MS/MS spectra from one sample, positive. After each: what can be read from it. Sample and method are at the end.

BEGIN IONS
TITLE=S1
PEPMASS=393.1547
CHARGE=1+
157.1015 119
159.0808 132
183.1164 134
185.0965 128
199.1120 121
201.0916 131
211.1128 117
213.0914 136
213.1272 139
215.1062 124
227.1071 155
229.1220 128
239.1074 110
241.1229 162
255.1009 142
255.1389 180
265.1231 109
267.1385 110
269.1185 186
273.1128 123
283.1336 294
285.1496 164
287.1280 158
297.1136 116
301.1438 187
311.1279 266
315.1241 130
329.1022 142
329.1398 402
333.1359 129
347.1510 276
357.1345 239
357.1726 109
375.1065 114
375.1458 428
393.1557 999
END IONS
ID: Ion C20H25O8+, likely [M+H]+ of C20H24O8; structure open. Confidence 0.92. It comes off at 5.3 min.
Annotated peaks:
- 393.1557 = C20H25O8+ (precursor)
- 357.1345 = C20H21O6+ (loss of 2 H2O)
- 329.1398 = C19H21O5+ (loss of CH2O2 + H2O)
- 329.1022 = C18H17O6+ (loss of C2H8O2)
- 315.1241 = C18H19O5+ (loss of C2H6O3)
- 311.1279 = C19H19O4+ (loss of CH6O4)
- 301.1438 = C18H21O4+ (loss of C2H4O4)
- 287.1280 = C17H19O4+
- 285.1496 = C18H21O3+
- 283.1336 = C18H19O3+
- 273.1128 = C16H17O4+
- 269.1185 = C17H17O3+
- 267.1385 = C18H19O2+
- 265.1231 = C18H17O2+
- 255.1389 = C17H19O2+
- 241.1229 = C16H17O2+
- 239.1074 = C16H15O2+
- 229.1220 = C15H17O2+
- 227.1071 = C15H15O2+
- 215.1062 = C14H15O2+
- 213.1272 = C15H17O+
- 213.0914 = C14H13O2+
- 211.1128 = C15H15O+
- 201.0916 = C13H13O2+
- 199.1120 = C14H15O+
- 185.0965 = C13H13O+
- 183.1164 = C14H15+
- 159.0808 = C11H11O+
- 157.1015 = C12H13+

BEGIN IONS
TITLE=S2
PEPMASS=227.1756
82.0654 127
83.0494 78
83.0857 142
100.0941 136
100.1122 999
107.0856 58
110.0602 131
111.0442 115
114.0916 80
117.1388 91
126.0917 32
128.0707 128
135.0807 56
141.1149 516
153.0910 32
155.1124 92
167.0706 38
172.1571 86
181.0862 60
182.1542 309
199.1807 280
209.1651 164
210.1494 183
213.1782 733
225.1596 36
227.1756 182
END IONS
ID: [M+H]+ of C12H22N2O2; best candidate, uncertain: 1,8-diazacyclotetradecane-2,7-dione, O=C1CCCCC(=O)NCCCCCCN1. Confidence 0.56. It comes off at 5.1 min.
Annotated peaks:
- 227.1756 = C12H23N2O2+ (precursor)
- 210.1494 = C12H20NO2+ (loss of NH3)
- 209.1651 = C12H21N2O+ (loss of H2O)
- 199.1807 = C11H23N2O+ (loss of CO)
- 182.1542 = C11H20NO+ (loss of CH3NO)
- 135.0807 = C9H11O+ (loss of C3H12N2O)
- 128.0707 = C6H10NO2+ (loss of C6H13N)
- 117.1388 = C6H17N2+
- 114.0916 = C6H12NO+
- 111.0442 = C6H7O2+
- 110.0602 = C6H8NO+
- 107.0856 = C8H11+
- 100.1122 = C6H14N+
- 83.0857 = C6H11+
- 83.0494 = C5H7O+
- 82.0654 = C5H8N+
Possible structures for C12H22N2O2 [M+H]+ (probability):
- 1,8-diazacyclotetradecane-2,7-dione, O=C1CCCCC(=O)NCCCCCCN1, p=56%
- not listed, p=44%

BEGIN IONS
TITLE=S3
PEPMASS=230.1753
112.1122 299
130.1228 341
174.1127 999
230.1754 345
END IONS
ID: Likely Icaridin, CCC(C)OC(=O)N1CCCCC1CCO (C12H23NO3, [M+H]+). Confidence 0.81. It comes off at 5.3 min.
Annotated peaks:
- 230.1754 = C12H24NO3+ (precursor)
- 174.1127 = C8H16NO3+ (*OC(=O)N1CCCCC1CCO)
- 130.1228 = C7H16NO+ (*N1CCCCC1CCO)
- 112.1122 = C7H14N+
Possible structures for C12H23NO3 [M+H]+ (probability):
- Icaridin, CCC(C)OC(=O)N1CCCCC1CCO, p=81%
- not listed, p=19%

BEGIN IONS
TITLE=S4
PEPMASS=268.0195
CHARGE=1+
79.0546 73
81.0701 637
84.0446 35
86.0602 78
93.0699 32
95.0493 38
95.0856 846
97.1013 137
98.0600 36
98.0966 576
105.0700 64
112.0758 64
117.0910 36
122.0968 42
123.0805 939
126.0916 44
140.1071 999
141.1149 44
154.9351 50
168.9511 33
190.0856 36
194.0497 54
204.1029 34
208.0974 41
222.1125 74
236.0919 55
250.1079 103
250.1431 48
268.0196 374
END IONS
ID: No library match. No formula scored well. It comes off at 5.1 min.

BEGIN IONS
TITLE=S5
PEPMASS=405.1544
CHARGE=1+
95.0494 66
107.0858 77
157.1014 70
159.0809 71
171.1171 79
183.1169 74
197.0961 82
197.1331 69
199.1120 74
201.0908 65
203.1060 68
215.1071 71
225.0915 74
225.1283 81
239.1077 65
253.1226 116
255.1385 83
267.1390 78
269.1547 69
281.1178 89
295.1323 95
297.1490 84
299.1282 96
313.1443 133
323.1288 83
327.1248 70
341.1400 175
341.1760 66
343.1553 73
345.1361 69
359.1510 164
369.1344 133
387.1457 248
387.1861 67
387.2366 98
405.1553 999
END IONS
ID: Ion formula probably C21H25O8+. This ion alone may not settle the call. Confidence 0.89. It comes off at 5.2 min.
Annotated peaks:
- 405.1553 = C21H25O8+ (precursor)
- 369.1344 = C21H21O6+ (loss of 2 H2O)
- 343.1553 = C20H23O5+ (loss of CH2O3)
- 323.1288 = C20H19O4+ (loss of CH6O4)
- 313.1443 = C19H21O4+ (loss of C2H4O4)
- 299.1282 = C18H19O4+
- 297.1490 = C19H21O3+
- 295.1323 = C19H19O3+
- 281.1178 = C18H17O3+
- 269.1547 = C18H21O2+
- 267.1390 = C18H19O2+
- 255.1385 = C17H19O2+
- 253.1226 = C17H17O2+
- 239.1077 = C16H15O2+
- 225.1283 = C16H17O+
- 225.0915 = C15H13O2+
- 215.1071 = C14H15O2+
- 203.1060 = C13H15O2+
- 201.0908 = C13H13O2+
- 199.1120 = C14H15O+
- 197.1331 = C15H17+
- 197.0961 = C14H13O+
- 183.1169 = C14H15+
- 171.1171 = C13H15+
- 159.0809 = C11H11O+
- 157.1014 = C12H13+
- 107.0858 = C8H11+
- 95.0494 = C6H7O+

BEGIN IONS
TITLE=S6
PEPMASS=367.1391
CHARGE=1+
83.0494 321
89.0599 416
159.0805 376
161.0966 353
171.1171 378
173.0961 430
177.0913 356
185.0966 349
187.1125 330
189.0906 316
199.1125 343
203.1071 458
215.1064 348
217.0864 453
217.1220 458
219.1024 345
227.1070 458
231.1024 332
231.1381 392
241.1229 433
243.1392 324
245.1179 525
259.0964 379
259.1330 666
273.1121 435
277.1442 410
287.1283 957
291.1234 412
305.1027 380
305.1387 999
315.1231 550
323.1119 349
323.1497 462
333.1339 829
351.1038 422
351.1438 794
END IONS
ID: Ion C18H23O8+, likely [M+H]+ of C18H22O8; structure open. A better scan would help confirm this. Confidence 0.84. It comes off at 5.3 min.
Annotated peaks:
- 323.1497 = C17H23O6+ (loss of CO2)
- 305.1387 = C17H21O5+ (loss of CH2O3)
- 305.1027 = C16H17O6+ (loss of C2H6O2)
- 291.1234 = C16H19O5+ (loss of C2H4O3)
- 287.1283 = C17H19O4+ (loss of CH4O4)
- 277.1442 = C16H21O4+ (loss of C2H2O4)
- 273.1121 = C16H17O4+ (loss of C2H6O4)
- 259.1330 = C16H19O3+
- 259.0964 = C15H15O4+
- 245.1179 = C15H17O3+
- 243.1392 = C16H19O2+
- 241.1229 = C16H17O2+
- 231.1381 = C15H19O2+
- 231.1024 = C14H15O3+
- 227.1070 = C15H15O2+
- 219.1024 = C13H15O3+
- 217.1220 = C14H17O2+
- 217.0864 = C13H13O3+
- 215.1064 = C14H15O2+
- 203.1071 = C13H15O2+
- 199.1125 = C14H15O+
- 189.0906 = C12H13O2+
- 187.1125 = C13H15O+
- 185.0966 = C13H13O+
- 177.0913 = C11H13O2+
- 173.0961 = C12H13O+
- 171.1171 = C13H15+
- 161.0966 = C11H13O+
- 159.0805 = C11H11O+
- 89.0599 = C4H9O2+
- 83.0494 = C5H7O+

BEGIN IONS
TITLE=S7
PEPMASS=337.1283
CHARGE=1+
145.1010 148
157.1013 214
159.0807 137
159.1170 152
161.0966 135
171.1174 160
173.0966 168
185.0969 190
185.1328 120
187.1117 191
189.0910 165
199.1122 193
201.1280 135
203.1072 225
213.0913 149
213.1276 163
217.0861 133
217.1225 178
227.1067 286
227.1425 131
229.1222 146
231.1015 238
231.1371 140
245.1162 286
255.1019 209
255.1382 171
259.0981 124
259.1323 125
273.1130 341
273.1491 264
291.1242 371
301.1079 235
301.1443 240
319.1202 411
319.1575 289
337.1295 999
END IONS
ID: Ion formula probably C17H21O7+. Confidence 0.67. It comes off at 5.0 min.
Annotated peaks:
- 337.1295 = C17H21O7+ (precursor)
- 301.1079 = C17H17O5+ (loss of 2 H2O)
- 273.1130 = C16H17O4+ (loss of CH2O2 + H2O)
- 259.1323 = C16H19O3+ (loss of CH2O4)
- 255.1019 = C16H15O3+ (loss of CH6O4)
- 231.1015 = C14H15O3+
- 229.1222 = C15H17O2+
- 227.1067 = C15H15O2+
- 217.1225 = C14H17O2+
- 217.0861 = C13H13O3+
- 213.1276 = C15H17O+
- 213.0913 = C14H13O2+
- 203.1072 = C13H15O2+
- 201.1280 = C14H17O+
- 199.1122 = C14H15O+
- 189.0910 = C12H13O2+
- 187.1117 = C13H15O+
- 185.1328 = C14H17+
- 185.0969 = C13H13O+
- 173.0966 = C12H13O+
- 171.1174 = C13H15+
- 161.0966 = C11H13O+
- 159.1170 = C12H15+
- 159.0807 = C11H11O+
- 157.1013 = C12H13+
- 145.1010 = C11H13+

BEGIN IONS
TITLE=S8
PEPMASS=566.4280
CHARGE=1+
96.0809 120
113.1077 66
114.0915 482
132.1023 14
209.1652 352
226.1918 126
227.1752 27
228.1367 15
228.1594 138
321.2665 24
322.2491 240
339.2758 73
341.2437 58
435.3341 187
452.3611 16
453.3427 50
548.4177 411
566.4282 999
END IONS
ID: [M+H]+ of C30H55N5O5; best candidate, uncertain: O=C1CCCCCNC(=O)CCCCCNC(=O)CCCCCNC(=O)CCCCCNC(=O)CCCCCN1. Confidence 0.58. It comes off at 5.3 min.
Annotated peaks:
- 566.4282 = C30H56N5O5+ (precursor)
- 548.4177 = C30H54N5O4+ (loss of H2O)
- 435.3341 = C24H43N4O3+
- 341.2437 = C18H33N2O4+
- 339.2758 = C18H35N4O2+
- 322.2491 = C18H32N3O2+
- 228.1594 = C12H22NO3+
- 227.1752 = C12H23N2O2+
- 226.1918 = C12H24N3O+
- 209.1652 = C12H21N2O+
- 114.0915 = C6H12NO+
- 113.1077 = C6H13N2+
- 96.0809 = C6H10N+
Possible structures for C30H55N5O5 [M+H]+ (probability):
- O=C1CCCCCNC(=O)CCCCCNC(=O)CCCCCNC(=O)CCCCCNC(=O)CCCCCN1, p=58%
- not listed, p=42%

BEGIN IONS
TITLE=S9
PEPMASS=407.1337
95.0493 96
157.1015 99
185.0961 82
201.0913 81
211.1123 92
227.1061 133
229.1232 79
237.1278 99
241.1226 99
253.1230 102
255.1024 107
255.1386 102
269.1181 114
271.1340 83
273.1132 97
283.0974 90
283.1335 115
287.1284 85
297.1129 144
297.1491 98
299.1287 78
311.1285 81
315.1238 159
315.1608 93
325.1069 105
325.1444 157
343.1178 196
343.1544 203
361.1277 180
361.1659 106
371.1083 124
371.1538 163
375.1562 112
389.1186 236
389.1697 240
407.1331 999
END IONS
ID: Ion formula probably C20H23O9+. Possibly formed in the source. Confidence 0.78. It comes off at 4.9 min.
Annotated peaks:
- 407.1331 = C20H23O9+ (precursor)
- 361.1277 = C19H21O7+ (loss of CH2O2)
- 343.1178 = C19H19O6+ (loss of CH2O2 + H2O)
- 325.1069 = C19H17O5+ (loss of CH6O4)
- 315.1238 = C18H19O5+ (loss of C2H4O4)
- 311.1285 = C19H19O4+ (loss of CH4O5)
- 299.1287 = C18H19O4+
- 297.1129 = C18H17O4+
- 287.1284 = C17H19O4+
- 283.1335 = C18H19O3+
- 283.0974 = C17H15O4+
- 273.1132 = C16H17O4+
- 271.1340 = C17H19O3+
- 269.1181 = C17H17O3+
- 255.1386 = C17H19O2+
- 255.1024 = C16H15O3+
- 253.1230 = C17H17O2+
- 241.1226 = C16H17O2+
- 237.1278 = C17H17O+
- 229.1232 = C15H17O2+
- 227.1061 = C15H15O2+
- 211.1123 = C15H15O+
- 201.0913 = C13H13O2+
- 185.0961 = C13H13O+
- 157.1015 = C12H13+
- 95.0493 = C6H7O+

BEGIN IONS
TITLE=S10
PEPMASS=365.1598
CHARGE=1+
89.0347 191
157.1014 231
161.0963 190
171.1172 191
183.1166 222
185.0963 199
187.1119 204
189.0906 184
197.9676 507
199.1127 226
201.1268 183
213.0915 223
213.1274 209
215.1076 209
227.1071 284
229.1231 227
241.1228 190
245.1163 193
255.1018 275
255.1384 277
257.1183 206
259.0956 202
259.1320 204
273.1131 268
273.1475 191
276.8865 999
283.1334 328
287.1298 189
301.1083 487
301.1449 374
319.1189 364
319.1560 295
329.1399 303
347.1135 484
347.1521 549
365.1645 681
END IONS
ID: Ion C19H25O7+, likely [M+H]+ of C19H24O7; structure open. Confidence 0.96. It comes off at 5.0 min.
Annotated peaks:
- 319.1189 = C17H19O6+ (loss of C2H6O)
- 301.1083 = C17H17O5+ (loss of C2H8O2)
- 283.1334 = C18H19O3+ (loss of CH6O4)
- 273.1131 = C16H17O4+ (loss of C3H8O3)
- 257.1183 = C16H17O3+
- 255.1384 = C17H19O2+
- 255.1018 = C16H15O3+
- 241.1228 = C16H17O2+
- 229.1231 = C15H17O2+
- 227.1071 = C15H15O2+
- 215.1076 = C14H15O2+
- 213.1274 = C15H17O+
- 213.0915 = C14H13O2+
- 201.1268 = C14H17O+
- 199.1127 = C14H15O+
- 189.0906 = C12H13O2+
- 187.1119 = C13H15O+
- 185.0963 = C13H13O+
- 183.1166 = C14H15+
- 171.1172 = C13H15+
- 161.0963 = C11H13O+
- 157.1014 = C12H13+

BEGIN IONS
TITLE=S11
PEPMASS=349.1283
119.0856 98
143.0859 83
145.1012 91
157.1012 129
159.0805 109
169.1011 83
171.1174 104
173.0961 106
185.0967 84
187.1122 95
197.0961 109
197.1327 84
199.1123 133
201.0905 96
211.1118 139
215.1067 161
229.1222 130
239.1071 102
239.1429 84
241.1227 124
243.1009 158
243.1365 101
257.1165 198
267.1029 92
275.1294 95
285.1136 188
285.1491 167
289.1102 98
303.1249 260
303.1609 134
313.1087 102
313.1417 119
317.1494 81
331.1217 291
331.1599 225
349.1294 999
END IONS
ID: Ion C18H21O7+, likely [M+H]+ of C18H20O7; structure open. Confidence 0.80. It comes off at 4.9 min.
Annotated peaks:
- 349.1294 = C18H21O7+ (precursor)
- 267.1029 = C17H15O3+ (loss of CH6O4)
- 243.1009 = C15H15O3+
- 241.1227 = C16H17O2+
- 239.1071 = C16H15O2+
- 229.1222 = C15H17O2+
- 215.1067 = C14H15O2+
- 211.1118 = C15H15O+
- 201.0905 = C13H13O2+
- 199.1123 = C14H15O+
- 197.1327 = C15H17+
- 197.0961 = C14H13O+
- 187.1122 = C13H15O+
- 185.0967 = C13H13O+
- 173.0961 = C12H13O+
- 171.1174 = C13H15+
- 169.1011 = C13H13+
- 159.0805 = C11H11O+
- 157.1012 = C12H13+
- 145.1012 = C11H13+
- 143.0859 = C11H11+
- 119.0856 = C9H11+

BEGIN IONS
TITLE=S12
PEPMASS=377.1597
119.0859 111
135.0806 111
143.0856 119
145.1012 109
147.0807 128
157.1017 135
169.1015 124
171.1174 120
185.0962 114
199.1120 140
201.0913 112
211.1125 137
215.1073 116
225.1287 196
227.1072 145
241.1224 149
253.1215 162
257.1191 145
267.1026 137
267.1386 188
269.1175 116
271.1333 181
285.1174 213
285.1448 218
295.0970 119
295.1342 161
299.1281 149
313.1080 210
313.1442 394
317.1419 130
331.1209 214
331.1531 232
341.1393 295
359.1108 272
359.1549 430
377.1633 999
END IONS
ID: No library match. No formula scored well. Neutral losses: 2 H2O to 341.1393, CH2O2 + H2O to 313.1442, C6H10O5 to 215.1073. By mass alone: 171.1174 C13H15+, 169.1015 C13H13+, 157.1017 C12H13+, 145.1012 C11H13+, 143.0856 C11H11+, 135.0806 C9H11O+, 119.0859 C9H11+. It comes off at 5.1 min.

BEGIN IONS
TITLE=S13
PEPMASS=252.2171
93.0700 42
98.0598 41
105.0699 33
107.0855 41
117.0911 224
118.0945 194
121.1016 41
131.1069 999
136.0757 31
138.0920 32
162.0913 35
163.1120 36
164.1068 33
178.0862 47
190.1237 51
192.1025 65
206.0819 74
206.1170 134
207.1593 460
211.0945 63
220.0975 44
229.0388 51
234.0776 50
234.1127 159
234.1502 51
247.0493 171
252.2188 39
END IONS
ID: Ion C12H30NO4+, likely [M+NH4]+ of C12H26O4; structure open. Class: Organooxygen compounds. Confidence 0.87. It comes off at 5.2 min.
Annotated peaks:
- 252.2188 = C12H30NO4+ (precursor)
- 207.1593 = C10H23O4+ (loss of C2H7N)
- 131.1069 = C7H15O2+
- 121.1016 = C9H13+
- 117.0911 = C6H13O2+
- 107.0855 = C8H11+
- 93.0700 = C7H9+

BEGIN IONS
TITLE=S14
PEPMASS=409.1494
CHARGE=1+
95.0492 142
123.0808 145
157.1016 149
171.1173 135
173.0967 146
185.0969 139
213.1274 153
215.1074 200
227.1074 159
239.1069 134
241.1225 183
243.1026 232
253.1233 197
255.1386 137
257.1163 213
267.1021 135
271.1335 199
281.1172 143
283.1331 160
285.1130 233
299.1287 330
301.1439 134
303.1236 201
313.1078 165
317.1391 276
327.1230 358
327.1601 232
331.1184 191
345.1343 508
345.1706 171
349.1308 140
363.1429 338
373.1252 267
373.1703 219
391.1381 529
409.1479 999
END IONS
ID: [M+H]+ of C20H24O9; a weak lead is Eurycomanone, C=C1C(O)C2(O)OCC34C(CC5C(C)=CC(=O)C(O)C5(C)C23)OC(=O)C(O)C14O or something close to it. Confidence 0.56. It comes off at 5.3 min.
Annotated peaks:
- 409.1479 = C20H25O9+ (precursor)
- 391.1381 = C20H23O8+ (loss of H2O)
- 345.1343 = C19H21O6+ (loss of CH2O2 + H2O)
- 331.1184 = C18H19O6+ (loss of C2H6O3)
- 327.1230 = C19H19O5+ (loss of CH6O4)
- 317.1391 = C18H21O5+ (loss of C2H4O4)
- 313.1078 = C18H17O5+ (loss of C2H8O4)
- 303.1236 = C17H19O5+
- 301.1439 = C18H21O4+
- 299.1287 = C18H19O4+
- 285.1130 = C17H17O4+
- 283.1331 = C18H19O3+
- 281.1172 = C18H17O3+
- 271.1335 = C17H19O3+
- 267.1021 = C17H15O3+
- 255.1386 = C17H19O2+
- 253.1233 = C17H17O2+
- 243.1026 = C15H15O3+
- 241.1225 = C16H17O2+
- 239.1069 = C16H15O2+
- 227.1074 = C15H15O2+
- 215.1074 = C14H15O2+
- 213.1274 = C15H17O+
- 185.0969 = C13H13O+
- 173.0967 = C12H13O+
- 171.1173 = C13H15+
- 157.1016 = C12H13+
- 123.0808 = C8H11O+
- 95.0492 = C6H7O+
Possible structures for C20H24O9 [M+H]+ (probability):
- Eurycomanone, C=C1C(O)C2(O)OCC34C(CC5C(C)=CC(=O)C(O)C5(C)C23)OC(=O)C(O)C14O, p=16%
- CC1C(=O)OC2C(O)C34C5CC(C(C)(C)C)C36CC(=O)OC6OC4(C(=O)O5)C12O, p=7%
- CC1=CC(=O)C(O)C2(C)C1CC1OC(=O)C(O)C3(O)C(C)C4(O)C(=O)OCC13C42, p=4%
- not listed, p=73%

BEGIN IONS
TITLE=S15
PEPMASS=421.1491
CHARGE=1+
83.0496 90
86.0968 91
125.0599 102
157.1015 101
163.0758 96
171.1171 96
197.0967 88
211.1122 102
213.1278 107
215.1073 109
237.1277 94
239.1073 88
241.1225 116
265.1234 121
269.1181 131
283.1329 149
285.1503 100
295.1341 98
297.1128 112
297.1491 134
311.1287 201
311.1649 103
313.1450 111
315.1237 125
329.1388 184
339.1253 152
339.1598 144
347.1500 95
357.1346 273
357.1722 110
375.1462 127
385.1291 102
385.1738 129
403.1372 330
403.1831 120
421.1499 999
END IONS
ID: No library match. No formula scored well. Neutral losses: 2 H2O to 385.1291, C2H2O3 to 347.1500. By mass alone: 171.1171 C13H15+, 157.1015 C12H13+, 125.0599 C7H9O2+, 86.0968 C5H12N+, 83.0496 C5H7O+. It comes off at 5.2 min.

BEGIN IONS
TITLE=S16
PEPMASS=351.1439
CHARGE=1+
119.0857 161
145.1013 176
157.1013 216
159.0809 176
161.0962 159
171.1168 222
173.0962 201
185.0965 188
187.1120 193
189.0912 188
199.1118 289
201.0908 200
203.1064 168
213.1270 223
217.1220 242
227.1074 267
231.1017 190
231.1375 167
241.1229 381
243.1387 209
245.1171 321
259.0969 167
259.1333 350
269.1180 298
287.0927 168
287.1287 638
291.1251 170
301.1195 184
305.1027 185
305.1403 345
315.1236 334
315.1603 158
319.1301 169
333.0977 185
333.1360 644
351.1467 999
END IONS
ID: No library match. No formula scored well. Neutral losses: 2 H2O to 315.1236, C2H6O to 305.1027, CH2O2 + H2O to 287.1287, C6H10O5 to 189.0912. By mass alone: 171.1168 C13H15+, 157.1013 C12H13+, 145.1013 C11H13+, 119.0857 C9H11+. It comes off at 5.2 min.

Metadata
Source given for the study: environmental samples
Instrument: Q Exactive
Study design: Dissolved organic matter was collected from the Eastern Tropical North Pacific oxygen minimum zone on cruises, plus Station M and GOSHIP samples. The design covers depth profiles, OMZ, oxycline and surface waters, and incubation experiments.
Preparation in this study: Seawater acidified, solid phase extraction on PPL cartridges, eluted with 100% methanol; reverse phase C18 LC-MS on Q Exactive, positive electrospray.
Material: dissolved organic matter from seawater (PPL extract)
Extract: solid phase extraction (PPL), methanol
Method: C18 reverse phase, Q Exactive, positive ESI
Title: Lab ETNP 2017 and 2018
Tags: DOM, marine metabolomes
Accession: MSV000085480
